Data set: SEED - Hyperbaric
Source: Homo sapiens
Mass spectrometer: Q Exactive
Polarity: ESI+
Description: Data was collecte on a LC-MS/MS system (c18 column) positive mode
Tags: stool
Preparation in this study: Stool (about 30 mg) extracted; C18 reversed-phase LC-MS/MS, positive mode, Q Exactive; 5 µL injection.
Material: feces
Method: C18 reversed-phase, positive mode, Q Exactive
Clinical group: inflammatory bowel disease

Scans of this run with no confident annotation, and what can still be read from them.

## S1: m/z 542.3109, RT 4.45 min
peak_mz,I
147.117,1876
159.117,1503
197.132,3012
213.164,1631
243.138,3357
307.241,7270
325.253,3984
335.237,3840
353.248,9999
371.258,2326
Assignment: Formula candidates: C31H44NO7+ (96% of fragment height). Under C31H44NO7+: fragments: 371.258 C24H35O3+, 353.248 C24H33O2+, 335.237 C24H31O+, 325.253 C23H33O+, 307.241 C23H31+, 243.138 C16H19O2+, 213.164 C16H21+, 197.132 C15H17+, 159.117 C12H15+, 147.117 C11H15+.

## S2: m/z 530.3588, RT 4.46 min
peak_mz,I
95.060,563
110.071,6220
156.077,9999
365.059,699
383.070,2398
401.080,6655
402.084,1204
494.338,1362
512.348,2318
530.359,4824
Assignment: Likely His-CDCA, CC(CCC(=O)NC(Cc1cnc[nH]1)C(=O)O)C1CCC2C3C(O)CC4CC(O)CCC4(C)C3CCC12C or a close isomer (C30H47N3O5, [M+H]+).
Fragment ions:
- m/z 530.359 C30H48N3O5+ (precursor)
- m/z 512.348 C30H46N3O4+ (H2O lost)
- m/z 494.338 C30H44N3O3+ (2 H2O lost)
- m/z 156.077 C6H10N3O2+
- m/z 110.071 C5H8N3+
- m/z 95.060 C5H7N2+

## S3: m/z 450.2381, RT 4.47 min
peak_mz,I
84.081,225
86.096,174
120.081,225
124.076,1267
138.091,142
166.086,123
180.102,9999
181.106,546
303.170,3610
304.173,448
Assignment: Formula candidates: C26H32N3O4+ (93% of fragment height). If right, neutral C26H31N3O4, [M+H]+. Under C26H32N3O4+: main product ions: 303.170 C17H23N2O3+, 180.102 C10H14NO2+, 124.076 C7H10NO+.

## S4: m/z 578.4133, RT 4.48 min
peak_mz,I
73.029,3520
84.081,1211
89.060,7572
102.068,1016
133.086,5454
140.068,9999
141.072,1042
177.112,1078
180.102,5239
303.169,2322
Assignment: By mass alone: 89.060 C4H9O2+, 84.081 C5H10N+, 73.029 C3H5O2+. Often a marker: 89.060 (polyethylene glycol unit); isomers are possible.

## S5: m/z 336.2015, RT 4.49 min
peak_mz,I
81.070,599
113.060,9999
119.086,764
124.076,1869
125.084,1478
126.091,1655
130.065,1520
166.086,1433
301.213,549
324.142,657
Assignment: Formula candidates: C15H30NO7+ (82% of fragment height). Under C15H30NO7+: assigned ions: 166.086 C9H12NO2+, 119.086 C9H11+, 113.060 C6H9O2+, 81.070 C6H9+.

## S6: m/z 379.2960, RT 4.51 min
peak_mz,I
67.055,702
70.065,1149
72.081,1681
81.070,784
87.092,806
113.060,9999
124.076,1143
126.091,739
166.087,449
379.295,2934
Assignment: Ion C22H39N2O3+, likely [M+H]+ of C22H38N2O3; structure open. This scan alone may not settle the call.
Fragment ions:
- m/z 379.295 C22H39N2O3+ (precursor)
- m/z 166.087 C9H12NO2+
- m/z 126.091 C7H12NO+
- m/z 124.076 C7H10NO+
- m/z 113.060 C6H9O2+
- m/z 87.092 C4H11N2+
- m/z 81.070 C6H9+
- m/z 72.081 C4H10N+
- m/z 70.065 C4H8N+
- m/z 67.055 C5H7+

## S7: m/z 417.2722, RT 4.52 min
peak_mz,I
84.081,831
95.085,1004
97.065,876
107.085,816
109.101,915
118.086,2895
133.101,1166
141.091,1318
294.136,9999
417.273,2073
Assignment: Ion formula probably C22H38N2NaO4+. This ion alone may not settle the call. Much of the strong signal is not assigned to this ion.

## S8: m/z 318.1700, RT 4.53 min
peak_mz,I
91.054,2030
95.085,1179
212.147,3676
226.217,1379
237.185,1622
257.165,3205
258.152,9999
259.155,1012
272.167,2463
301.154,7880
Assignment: Ion formula probably C18H24NO4+. Much of the strong signal is not assigned to this ion.
